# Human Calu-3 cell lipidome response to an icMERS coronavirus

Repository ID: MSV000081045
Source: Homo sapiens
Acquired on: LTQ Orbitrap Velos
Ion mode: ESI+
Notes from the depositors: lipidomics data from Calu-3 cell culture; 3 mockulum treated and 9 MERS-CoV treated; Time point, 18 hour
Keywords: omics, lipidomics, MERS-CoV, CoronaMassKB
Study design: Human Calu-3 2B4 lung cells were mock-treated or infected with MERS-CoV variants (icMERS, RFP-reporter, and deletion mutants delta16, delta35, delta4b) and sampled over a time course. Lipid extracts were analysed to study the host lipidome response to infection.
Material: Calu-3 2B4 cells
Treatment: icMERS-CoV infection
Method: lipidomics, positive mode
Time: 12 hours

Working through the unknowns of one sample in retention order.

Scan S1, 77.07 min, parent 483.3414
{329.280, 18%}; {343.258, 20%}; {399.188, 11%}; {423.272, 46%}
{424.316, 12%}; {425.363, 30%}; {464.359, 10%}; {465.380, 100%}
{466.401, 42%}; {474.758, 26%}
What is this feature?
Ion formula probably C29H48NaO4+. This ion alone may not settle the call.

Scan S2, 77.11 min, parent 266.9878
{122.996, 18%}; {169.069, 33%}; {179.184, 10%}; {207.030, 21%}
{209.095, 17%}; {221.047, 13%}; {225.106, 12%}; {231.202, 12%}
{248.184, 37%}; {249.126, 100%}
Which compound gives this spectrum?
Likely inorganic or metal-containing ion. This scan alone may not settle the call. Estimated probability 0.78.

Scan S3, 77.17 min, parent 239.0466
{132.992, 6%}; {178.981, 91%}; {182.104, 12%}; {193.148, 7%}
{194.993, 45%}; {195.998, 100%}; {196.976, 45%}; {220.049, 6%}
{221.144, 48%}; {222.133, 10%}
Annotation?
Likely inorganic or metal-containing ion. This scan alone may not settle the call. Estimated probability 0.74.
